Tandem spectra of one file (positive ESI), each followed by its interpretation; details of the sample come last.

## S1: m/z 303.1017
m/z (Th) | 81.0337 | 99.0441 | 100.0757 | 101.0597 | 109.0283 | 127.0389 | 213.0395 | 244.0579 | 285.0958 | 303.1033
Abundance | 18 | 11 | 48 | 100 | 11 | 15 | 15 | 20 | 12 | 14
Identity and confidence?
Low-mass fragments fit 127.0389 C6H7O3+, 109.0283 C6H5O2+, 101.0597 C5H9O2+, 100.0757 C5H10NO+, 99.0441 C5H7O2+, 81.0337 C5H5O+. No confident formula. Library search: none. RT = 41 s

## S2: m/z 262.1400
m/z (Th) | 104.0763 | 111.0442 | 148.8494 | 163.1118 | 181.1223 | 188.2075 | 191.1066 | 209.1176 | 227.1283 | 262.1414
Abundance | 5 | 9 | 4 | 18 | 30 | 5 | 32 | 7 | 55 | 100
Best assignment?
Low-mass fragments fit 163.1118 C11H15O+, 111.0442 C6H7O2+. No confident formula. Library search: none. RT = 180 s

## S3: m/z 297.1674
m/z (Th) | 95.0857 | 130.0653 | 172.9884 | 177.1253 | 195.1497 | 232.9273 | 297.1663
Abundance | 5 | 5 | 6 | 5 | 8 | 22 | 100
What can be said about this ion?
Low-mass fragments fit 130.0653 C9H8N+, 95.0857 C7H11+. Often a marker: 130.0653 (indole methylene); isomers are possible. No confident formula. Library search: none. RT = 232 s

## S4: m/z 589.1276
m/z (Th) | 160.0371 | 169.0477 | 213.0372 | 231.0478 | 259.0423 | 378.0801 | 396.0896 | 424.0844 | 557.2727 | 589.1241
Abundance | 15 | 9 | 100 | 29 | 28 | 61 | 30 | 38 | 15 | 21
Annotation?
Candidate ion formulas, none certain: C24H26N2NaO14+ (score 0.18, explains 89%). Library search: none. RT = 164 s

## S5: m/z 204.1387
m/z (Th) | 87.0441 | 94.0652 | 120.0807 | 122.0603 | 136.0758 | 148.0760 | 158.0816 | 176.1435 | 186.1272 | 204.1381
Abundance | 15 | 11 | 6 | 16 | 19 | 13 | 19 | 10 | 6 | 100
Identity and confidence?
Ion formula C13H18NO+; adduct and structure open. Confidence 0.99. RT = 211 s.
Peaks: 94.0652 = C6H8N+; 120.0807 = C8H10N+; 122.0603 = C7H8NO+; 136.0758 = C8H10NO+; 148.0760 = C9H10NO+; 176.1435 = C12H18N+; 186.1272 = C13H16N+; 204.1381 = precursor

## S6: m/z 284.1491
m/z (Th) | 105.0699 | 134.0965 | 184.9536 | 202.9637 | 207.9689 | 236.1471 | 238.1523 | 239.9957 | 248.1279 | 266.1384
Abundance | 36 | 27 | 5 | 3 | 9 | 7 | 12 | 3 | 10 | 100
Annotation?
Neutral losses: H2O to 266.1384. Candidate ion formulas, none certain: C14H22NO5+ (score 0.93, explains 55%). If right, neutral C14H21NO5, [M+H]+. Under C14H22NO5+: peaks explained: 266.1384 C14H20NO4+, 248.1279 C14H18NO3+, 134.0965 C9H12N+, 105.0699 C8H9+. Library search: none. RT = 42 s

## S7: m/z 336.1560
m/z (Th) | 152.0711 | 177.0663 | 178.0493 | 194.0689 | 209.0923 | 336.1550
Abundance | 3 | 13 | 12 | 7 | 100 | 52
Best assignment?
Candidate ion formulas, none certain: C16H22N3O5+ (score 0.34, explains 85%). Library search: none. RT = 89 s

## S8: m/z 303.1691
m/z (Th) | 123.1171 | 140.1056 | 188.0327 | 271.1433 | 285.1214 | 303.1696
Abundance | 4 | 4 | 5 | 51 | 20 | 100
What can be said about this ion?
Neutral losses: CH4O to 271.1433. Low-mass fragments fit 123.1171 C9H15+. No confident formula. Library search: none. RT = 202 s

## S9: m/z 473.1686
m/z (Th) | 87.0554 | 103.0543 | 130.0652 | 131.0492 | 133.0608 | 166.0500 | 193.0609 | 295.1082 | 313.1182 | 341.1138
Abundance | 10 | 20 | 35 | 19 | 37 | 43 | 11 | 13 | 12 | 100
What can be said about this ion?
Low-mass fragments fit 130.0652 C9H8N+, 103.0543 C8H7+, 87.0554 C3H7N2O+. Often a marker: 130.0652 (indole methylene); isomers are possible. Candidate ion formulas, none certain: C25H26N2NaO6+ (score 0.14, explains 100%). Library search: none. RT = 158 s

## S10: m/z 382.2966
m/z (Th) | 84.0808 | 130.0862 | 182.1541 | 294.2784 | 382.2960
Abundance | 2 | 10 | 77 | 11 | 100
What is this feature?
Low-mass fragments fit 130.0862 C6H12NO2+. Candidate ion formulas, none certain: C22H40NO4+ (score 0.40, explains 74%). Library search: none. RT = 249 s

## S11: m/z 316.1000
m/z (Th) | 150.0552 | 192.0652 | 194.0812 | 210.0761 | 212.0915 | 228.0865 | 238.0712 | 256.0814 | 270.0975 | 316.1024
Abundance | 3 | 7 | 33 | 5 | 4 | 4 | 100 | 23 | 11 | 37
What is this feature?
Candidate ion formulas, none certain: C11H19NNaO8+ (score 0.78, explains 89%). If right, neutral C11H19NO8, [M+Na]+. Under C11H19NNaO8+: fragments: 256.0814 C11H14NO6+, 238.0712 C11H12NO5+, 228.0865 C10H14NO5+, 210.0761 C10H12NO4+, 194.0812 C10H12NO3+, 192.0652 C10H10NO3+. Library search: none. RT = 97 s

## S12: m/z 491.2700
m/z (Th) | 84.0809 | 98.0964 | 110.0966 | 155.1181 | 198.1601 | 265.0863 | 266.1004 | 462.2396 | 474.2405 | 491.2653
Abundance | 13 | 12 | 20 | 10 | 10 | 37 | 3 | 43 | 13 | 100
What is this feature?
Low-mass fragments fit 155.1181 C8H15N2O+, 110.0966 C7H12N+, 98.0964 C6H12N+, 84.0809 C5H10N+. Often a marker: 84.0809 (lysine or pipecolate immonium); isomers are possible. No confident formula. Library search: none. RT = 111 s

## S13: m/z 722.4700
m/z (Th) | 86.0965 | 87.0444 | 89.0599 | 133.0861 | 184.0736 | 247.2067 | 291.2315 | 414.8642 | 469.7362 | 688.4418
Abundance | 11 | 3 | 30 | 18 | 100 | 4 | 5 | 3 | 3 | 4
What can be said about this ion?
Low-mass fragments fit 133.0861 C6H13O3+, 89.0599 C4H9O2+, 86.0965 C5H12N+. Often a marker: 133.0861 (polyethylene glycol unit), 89.0599 (polyethylene glycol unit); isomers are possible. No confident formula. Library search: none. RT = 321 s

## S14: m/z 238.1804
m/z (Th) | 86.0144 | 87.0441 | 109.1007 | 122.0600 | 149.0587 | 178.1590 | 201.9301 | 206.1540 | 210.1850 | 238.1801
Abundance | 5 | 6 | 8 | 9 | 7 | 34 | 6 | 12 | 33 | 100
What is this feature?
Tentative composition C14H24NO2+. Confidence 0.89. RT = 228 s.
Peaks: 87.0441 = C4H7O2+; 109.1007 = C8H13+; 122.0600 = C7H8NO+; 178.1590 = C12H20N+; 206.1540 = C13H20NO+; 210.1850 = C13H24NO+; 238.1801 = precursor

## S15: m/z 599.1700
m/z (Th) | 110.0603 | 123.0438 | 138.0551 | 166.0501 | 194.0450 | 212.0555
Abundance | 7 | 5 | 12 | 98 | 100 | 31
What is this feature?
Low-mass fragments fit 138.0551 C7H8NO2+, 110.0603 C6H8NO+. Candidate ion formulas, none certain: C23H32N2NaO15+ (score 0.16, explains 100%). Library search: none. RT = 125 s

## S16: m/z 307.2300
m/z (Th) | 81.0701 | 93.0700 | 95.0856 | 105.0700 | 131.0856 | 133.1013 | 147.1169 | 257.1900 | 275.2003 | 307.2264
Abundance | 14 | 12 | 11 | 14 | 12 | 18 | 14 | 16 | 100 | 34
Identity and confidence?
Low-mass fragments fit 105.0700 C8H9+, 95.0856 C7H11+, 93.0700 C7H9+, 81.0701 C6H9+. No confident formula. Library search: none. RT = 322 s

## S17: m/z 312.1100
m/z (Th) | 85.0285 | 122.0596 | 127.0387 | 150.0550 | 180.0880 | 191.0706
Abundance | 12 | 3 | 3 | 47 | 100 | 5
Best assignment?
Low-mass fragments fit 85.0285 C4H5O2+. No confident formula. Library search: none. RT = 40 s

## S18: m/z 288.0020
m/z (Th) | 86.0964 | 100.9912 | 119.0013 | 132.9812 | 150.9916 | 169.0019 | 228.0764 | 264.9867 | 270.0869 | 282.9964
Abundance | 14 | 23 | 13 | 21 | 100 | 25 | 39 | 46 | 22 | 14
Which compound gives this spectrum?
Reads as calcium adduct ion (CaC9H9N2O5Na+). Confidence 0.73. RT = 115 s

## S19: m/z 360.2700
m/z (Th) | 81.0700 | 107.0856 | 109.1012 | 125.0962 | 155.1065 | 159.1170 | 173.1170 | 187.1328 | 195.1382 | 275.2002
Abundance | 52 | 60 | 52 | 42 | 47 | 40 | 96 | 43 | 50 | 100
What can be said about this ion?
Low-mass fragments fit 159.1170 C12H15+, 155.1065 C9H15O2+, 125.0962 C8H13O+, 109.1012 C8H13+, 107.0856 C8H11+, 81.0700 C6H9+. No confident formula. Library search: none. RT = 253 s

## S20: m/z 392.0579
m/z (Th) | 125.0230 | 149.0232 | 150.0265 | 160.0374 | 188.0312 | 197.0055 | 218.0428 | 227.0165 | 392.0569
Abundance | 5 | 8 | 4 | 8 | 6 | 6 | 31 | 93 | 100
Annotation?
Tentative composition C15H15NNaO10+. Confidence 0.66. RT = 90 s.
Peaks: 125.0230 = C6H5O3+; 149.0232 = C8H5O3+; 160.0374 = C7H7NNaO2+; 188.0312 = C8H7NNaO3+; 197.0055 = C6H6NaO6+; 218.0428 = C9H9NNaO4+; 227.0165 = C7H8NaO7+; 392.0569 = precursor

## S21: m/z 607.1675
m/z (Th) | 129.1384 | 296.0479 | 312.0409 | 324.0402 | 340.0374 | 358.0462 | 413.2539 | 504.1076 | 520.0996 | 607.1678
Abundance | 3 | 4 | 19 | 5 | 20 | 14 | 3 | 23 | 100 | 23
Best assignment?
Candidate ion formulas, none certain: C29H27N4O11+ (score 0.08, explains 78%). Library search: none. RT = 85 s

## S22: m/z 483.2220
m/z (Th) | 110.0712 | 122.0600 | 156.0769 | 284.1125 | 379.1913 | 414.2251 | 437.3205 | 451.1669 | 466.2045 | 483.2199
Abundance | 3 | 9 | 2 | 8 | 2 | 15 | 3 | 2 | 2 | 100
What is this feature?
Low-mass fragments fit 156.0769 C6H10N3O2+, 122.0600 C7H8NO+, 110.0712 C5H8N3+. Often a marker: 110.0712 (histidine immonium); isomers are possible. No confident formula. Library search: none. RT = 203 s

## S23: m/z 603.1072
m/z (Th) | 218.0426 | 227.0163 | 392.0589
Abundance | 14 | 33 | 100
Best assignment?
Candidate ion formulas, none certain: C30H23N2O10S+ (score 0.56, explains 91%). If right, neutral C30H22N2O10S, [M+H]+. Under C30H23N2O10S+: fragment formulas: 392.0589 C21H14NO5S+, 227.0163 C13H7O2S+. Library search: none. RT = 56 s

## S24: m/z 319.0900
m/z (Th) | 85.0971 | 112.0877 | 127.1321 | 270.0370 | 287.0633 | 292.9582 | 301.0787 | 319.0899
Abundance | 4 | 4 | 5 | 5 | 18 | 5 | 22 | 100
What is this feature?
Neutral losses: H2O to 301.0787, CH4O to 287.0633. Candidate ion formulas, none certain: C19H15N2OS+ (score 0.48, explains 68%); C13H16N2NaO6+ (score 0.31, explains 68%); C8H20N2O9P+ (score 0.19, explains 68%). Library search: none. RT = 74 s

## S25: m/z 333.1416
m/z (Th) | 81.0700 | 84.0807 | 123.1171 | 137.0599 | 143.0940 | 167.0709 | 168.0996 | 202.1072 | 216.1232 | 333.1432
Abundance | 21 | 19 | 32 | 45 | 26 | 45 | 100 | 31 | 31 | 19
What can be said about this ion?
Low-mass fragments fit 167.0709 C9H11O3+, 123.1171 C9H15+, 84.0807 C5H10N+, 81.0700 C6H9+. Often a marker: 84.0807 (lysine or pipecolate immonium); isomers are possible. No confident formula. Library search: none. RT = 161 s

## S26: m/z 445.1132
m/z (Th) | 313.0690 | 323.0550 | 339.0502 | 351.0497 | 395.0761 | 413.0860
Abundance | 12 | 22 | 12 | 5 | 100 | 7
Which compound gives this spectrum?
Tentative composition C22H21O10+. Confidence 0.68. RT = 237 s.
Peaks: 323.0550 = C18H11O6+; 339.0502 = C18H11O7+; 351.0497 = C19H11O7+; 395.0761 = C21H15O8+; 413.0860 = C21H17O9+

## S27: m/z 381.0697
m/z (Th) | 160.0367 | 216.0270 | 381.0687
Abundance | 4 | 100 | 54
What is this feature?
Candidate ion formulas, none certain: C12H18N2O10P+ (score 0.54, explains 77%); C17H14N2NaO7+ (score 0.21, explains 77%); C14H18KN2O8+ (score 0.20, explains 77%). If right, neutral C12H17N2O10P, [M+H]+. Under C12H18N2O10P+: fragments: 216.0270 C4H11NO7P+, 160.0367 C2H11NO5P+. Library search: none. RT = 225 s

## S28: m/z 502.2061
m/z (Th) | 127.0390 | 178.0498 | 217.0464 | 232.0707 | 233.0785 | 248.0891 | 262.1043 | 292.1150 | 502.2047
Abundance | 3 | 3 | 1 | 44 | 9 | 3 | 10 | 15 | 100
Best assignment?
Ion C24H33NNaO9+, likely [M+Na]+ of C24H33NO9; structure open. Confidence 0.78. RT = 145 s.
Ranked candidates for C24H33NO9 [M+Na]+: COc1cc(C(NCCO)C(CO)Oc2c(OC)cc(C=CCO)cc2OC)cc(OC)c1O (in silico) (0.20); none of these (0.80)
Peaks: 127.0390 = C6H7O3+; 178.0498 = C9H8NO3+; 232.0707 = C11H13NaO4+•; 233.0785 = C11H14NaO4+; 248.0891 = C11H15NNaO4+; 262.1043 = C12H17NNaO4+; 292.1150 = C13H19NNaO5+; 502.2047 = precursor

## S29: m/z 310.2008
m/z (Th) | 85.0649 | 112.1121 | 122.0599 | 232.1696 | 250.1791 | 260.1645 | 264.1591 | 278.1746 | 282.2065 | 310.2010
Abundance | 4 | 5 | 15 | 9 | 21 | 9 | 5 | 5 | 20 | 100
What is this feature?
Ion formula C17H28NO4+; adduct and structure open. Confidence 0.99. RT = 200 s.
Peaks: 85.0649 = C5H9O+; 112.1121 = C7H14N+; 122.0599 = C7H8NO+; 232.1696 = C15H22NO+; 260.1645 = C16H22NO2+; 264.1591 = C15H22NO3+; 278.1746 = C16H24NO3+; 282.2065 = C16H28NO3+; 310.2010 = precursor

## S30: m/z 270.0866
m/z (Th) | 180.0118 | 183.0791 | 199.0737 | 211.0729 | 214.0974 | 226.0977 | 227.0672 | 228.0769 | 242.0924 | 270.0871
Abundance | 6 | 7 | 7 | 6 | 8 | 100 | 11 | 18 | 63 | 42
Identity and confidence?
Neutral losses: CO to 242.0924, C2H2O to 228.0769, CO2 to 226.0977. Candidate ion formulas, none certain: C14H12N3O3+ (score 0.31, explains 81%). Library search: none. RT = 47 s

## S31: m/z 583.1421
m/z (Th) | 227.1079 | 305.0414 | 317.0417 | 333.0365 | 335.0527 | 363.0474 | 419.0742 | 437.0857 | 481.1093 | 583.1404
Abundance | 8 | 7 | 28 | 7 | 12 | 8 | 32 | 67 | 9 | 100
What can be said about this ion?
Ion C27H28NaO13+, likely [M+Na]+ of C27H28O13; structure open. Confidence 0.95. RT = 187 s.
Ranked candidates for C27H28O13 [M+Na]+: Apimaysin, CC1OC(c2c(O)cc3oc(-c4ccc(O)cc4)cc(=O)c3c2O)C(OC2OC(C)C(O)C(O)C2O)C(O)C1=O (0.28); CC1OC(c2c(O)cc(O)c3c(=O)cc(-c4ccc(O)cc4)oc23)C(OC2OC(C)C(O)C(O)C2O)C(O)C1=O (in silico) (0.06); none of these (0.66)
Peaks: 305.0414 = C16H10NaO5+; 317.0417 = C17H10NaO5+; 333.0365 = C17H10NaO6+; 335.0527 = C17H12NaO6+; 363.0474 = C18H12NaO7+; 419.0742 = C21H16NaO8+; 437.0857 = C21H18NaO9+; 481.1093 = C23H22NaO10+; 583.1404 = precursor

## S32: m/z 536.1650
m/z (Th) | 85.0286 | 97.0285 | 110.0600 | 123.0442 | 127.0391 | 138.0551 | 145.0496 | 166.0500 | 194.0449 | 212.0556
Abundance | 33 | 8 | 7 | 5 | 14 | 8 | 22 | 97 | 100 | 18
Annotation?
Low-mass fragments fit 145.0496 C6H9O4+, 138.0551 C7H8NO2+, 127.0391 C6H7O3+, 110.0600 C6H8NO+, 97.0285 C5H5O2+, 85.0286 C4H5O2+. No confident formula. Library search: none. RT = 123 s

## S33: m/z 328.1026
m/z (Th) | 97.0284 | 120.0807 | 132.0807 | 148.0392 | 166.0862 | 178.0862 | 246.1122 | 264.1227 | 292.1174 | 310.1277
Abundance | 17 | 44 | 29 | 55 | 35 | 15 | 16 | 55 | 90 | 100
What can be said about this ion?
Ion formula C14H18NO8+; adduct and structure open. A better scan would help confirm this. RT = 34 s

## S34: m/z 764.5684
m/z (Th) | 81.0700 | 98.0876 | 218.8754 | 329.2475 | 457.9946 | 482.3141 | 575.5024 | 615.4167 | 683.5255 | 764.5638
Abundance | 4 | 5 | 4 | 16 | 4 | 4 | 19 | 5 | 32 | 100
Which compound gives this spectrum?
Low-mass fragments fit 81.0700 C6H9+. No confident formula. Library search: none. RT = 416 s

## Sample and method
Organism or sample type: Zea mays, Bacillus subtilis
MS platform: Q-Exactive
Preparation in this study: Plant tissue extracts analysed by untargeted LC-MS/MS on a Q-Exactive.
Material: sprout
Time: time point T4
Study: Corn Time Laps II
Keywords: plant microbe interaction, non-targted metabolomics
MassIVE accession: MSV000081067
